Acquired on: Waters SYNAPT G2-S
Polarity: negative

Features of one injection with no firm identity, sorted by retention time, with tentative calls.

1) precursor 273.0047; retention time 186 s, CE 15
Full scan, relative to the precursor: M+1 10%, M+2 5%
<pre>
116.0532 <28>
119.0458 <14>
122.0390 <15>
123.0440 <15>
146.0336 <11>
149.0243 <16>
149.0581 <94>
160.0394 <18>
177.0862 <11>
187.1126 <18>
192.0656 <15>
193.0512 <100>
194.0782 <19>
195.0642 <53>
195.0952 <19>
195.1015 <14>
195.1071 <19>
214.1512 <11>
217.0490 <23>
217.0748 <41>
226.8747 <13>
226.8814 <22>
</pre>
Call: Best ion formula, uncertain: C10H9O7S-. A better scan would help confirm this. Much of the strong signal is not assigned to this ion.

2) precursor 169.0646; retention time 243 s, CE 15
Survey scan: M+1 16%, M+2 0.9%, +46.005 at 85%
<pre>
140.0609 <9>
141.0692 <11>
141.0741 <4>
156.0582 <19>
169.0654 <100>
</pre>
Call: Ion formula C12H9O-; adduct and structure open. A better scan would help confirm this.

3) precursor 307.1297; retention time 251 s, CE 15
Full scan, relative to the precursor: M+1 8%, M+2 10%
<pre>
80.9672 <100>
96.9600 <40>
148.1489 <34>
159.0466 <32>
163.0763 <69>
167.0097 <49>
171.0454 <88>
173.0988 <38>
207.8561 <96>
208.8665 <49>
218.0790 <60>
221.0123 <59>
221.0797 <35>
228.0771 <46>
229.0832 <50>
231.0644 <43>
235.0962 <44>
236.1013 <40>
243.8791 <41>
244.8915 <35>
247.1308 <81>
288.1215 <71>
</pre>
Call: Losses from the precursor: C6H6 to 229.0832.

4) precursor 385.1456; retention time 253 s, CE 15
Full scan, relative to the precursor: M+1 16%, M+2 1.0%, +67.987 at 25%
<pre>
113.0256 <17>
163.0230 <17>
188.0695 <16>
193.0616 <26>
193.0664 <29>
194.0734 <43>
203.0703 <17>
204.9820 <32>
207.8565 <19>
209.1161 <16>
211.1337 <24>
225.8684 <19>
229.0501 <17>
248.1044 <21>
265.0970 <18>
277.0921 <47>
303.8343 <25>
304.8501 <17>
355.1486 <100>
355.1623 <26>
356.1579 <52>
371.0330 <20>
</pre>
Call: Losses from the precursor: C6H8O6 to 209.1161.

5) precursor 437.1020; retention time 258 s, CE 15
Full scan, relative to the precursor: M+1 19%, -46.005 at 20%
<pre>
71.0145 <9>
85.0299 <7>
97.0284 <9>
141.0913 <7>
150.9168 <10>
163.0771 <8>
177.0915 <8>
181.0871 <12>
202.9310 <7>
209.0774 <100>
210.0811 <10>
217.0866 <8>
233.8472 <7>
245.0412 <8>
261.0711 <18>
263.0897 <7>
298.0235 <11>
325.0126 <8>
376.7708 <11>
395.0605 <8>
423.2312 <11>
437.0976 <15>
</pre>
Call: Losses from the precursor: C6H8O6 to 261.0711.

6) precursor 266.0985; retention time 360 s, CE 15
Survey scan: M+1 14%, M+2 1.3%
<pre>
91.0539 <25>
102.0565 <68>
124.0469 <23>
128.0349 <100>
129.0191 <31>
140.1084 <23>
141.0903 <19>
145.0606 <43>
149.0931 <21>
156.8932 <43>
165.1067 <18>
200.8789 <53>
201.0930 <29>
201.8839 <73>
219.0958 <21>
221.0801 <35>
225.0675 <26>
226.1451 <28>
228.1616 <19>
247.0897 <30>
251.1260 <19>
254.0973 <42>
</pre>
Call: No confident match or formula.

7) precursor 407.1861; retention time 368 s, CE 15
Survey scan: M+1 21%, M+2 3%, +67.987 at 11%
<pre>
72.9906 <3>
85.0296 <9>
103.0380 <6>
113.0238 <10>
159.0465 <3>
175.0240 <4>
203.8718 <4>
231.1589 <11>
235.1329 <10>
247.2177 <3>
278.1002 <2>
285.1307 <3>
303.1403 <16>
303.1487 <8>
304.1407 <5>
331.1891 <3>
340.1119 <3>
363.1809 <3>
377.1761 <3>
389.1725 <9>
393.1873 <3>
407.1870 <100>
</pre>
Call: Losses from the precursor: CH2O to 377.1761.

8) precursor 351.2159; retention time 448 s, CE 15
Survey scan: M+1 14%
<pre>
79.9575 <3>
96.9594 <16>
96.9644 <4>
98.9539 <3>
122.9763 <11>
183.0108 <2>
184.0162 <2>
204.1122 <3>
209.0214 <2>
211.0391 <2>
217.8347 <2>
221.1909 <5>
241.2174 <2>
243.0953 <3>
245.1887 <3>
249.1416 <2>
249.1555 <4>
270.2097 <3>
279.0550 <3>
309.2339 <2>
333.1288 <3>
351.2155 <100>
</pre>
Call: Unknown.
